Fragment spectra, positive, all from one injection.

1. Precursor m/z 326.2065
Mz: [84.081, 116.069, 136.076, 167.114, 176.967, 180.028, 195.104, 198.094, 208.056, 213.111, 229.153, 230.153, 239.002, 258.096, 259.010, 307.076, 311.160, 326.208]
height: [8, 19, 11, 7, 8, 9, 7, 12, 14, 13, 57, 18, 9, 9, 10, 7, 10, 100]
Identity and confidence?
Best ion formula, uncertain: C16H28N3O4+. This scan alone may not settle the call. Elutes at 2.6 min.
Chance of each structure for C16H27N3O4 [M+H]+: Pro-Pro-Ile, CCC(C)C(NC(=O)C1CCCN1C(=O)C1CCCN1)C(=O)O (0.09) | CC(C)C(NC(=O)C1CCN(C(=O)C2CCCN2)CC1)C(=O)O (0.06) | Pro-Pro-Leu, CC(C)CC(NC(=O)C1CCCN1C(=O)C1CCCN1)C(=O)O (0.04) | something else (0.81)
Annotated peaks: 84.081: C5H10N+ | 116.069: C5H10NO2+ | 136.076: C8H10NO+ | 213.111: C11H17O4+ | 229.153: C11H21N2O3+ | 230.153: C15H20NO+ | 326.208: precursor

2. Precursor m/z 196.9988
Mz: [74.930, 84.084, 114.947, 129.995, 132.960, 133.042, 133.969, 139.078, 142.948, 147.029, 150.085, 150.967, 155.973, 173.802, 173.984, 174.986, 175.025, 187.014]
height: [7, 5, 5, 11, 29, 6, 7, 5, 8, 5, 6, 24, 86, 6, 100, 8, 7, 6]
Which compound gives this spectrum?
Likely inorganic or metal-containing ion. Elutes at 2.6 min.

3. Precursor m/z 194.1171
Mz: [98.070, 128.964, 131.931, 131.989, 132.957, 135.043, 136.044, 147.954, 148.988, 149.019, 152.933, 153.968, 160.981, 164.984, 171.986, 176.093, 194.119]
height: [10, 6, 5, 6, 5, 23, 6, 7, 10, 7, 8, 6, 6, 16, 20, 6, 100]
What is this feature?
Composition C11H16NO2+; not identified further. This scan alone may not settle the call. Elutes at 2.6 min.

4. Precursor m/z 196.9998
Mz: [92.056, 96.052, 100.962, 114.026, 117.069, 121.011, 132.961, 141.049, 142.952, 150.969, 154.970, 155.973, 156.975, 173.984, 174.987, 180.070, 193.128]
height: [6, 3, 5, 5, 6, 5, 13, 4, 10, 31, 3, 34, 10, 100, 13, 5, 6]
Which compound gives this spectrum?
Likely inorganic or metal-containing ion. Elutes at 2.6 min.

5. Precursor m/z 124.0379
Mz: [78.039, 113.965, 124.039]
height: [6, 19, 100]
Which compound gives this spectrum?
Composition C6H6NO2+; not identified further. This scan alone may not settle the call. Elutes at 2.6 min.

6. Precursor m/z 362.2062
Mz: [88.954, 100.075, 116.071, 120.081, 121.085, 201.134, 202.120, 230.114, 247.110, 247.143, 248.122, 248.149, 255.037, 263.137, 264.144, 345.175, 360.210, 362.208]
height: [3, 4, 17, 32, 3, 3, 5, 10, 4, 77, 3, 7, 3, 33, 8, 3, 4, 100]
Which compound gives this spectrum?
[M+H]+ of C19H27N3O4; a weak lead is Val-Phe-Pro, CC(C)C(N)C(=O)NC(Cc1ccccc1)C(=O)N1CCCC1C(=O)O or something close to it. Class: Carboxylic acids and derivatives. Elutes at 2.6 min.
Annotated peaks: 100.075: C5H10NO+ | 116.071: C5H10NO2+ | 120.081: C8H10N+ | 230.114: C9H16N3O4+ | 247.110: C18H15O+ | 247.143: C14H19N2O2+ | 263.137: C14H19N2O3+ | 362.208: precursor

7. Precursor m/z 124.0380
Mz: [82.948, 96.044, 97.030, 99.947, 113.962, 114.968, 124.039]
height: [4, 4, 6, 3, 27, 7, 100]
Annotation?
Composition C6H6NO2+; not identified further. This scan alone may not settle the call. Elutes at 2.6 min.

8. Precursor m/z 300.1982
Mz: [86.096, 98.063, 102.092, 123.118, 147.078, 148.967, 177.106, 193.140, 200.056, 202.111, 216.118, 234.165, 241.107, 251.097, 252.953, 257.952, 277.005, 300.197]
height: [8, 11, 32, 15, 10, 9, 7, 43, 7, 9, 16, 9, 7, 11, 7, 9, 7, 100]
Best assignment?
Fragments with one fitting formula: 123.118 C9H15+, 86.096 C5H12N+. Elutes at 2.6 min.

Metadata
Organism or sample type: Mus musculus
Acquired on: maXis
Preparation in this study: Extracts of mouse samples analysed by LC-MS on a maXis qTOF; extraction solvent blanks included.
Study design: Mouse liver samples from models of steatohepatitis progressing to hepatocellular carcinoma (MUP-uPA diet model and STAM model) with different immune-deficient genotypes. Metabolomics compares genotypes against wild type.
Genotype: wild type
Model: MUP-uPA
Project: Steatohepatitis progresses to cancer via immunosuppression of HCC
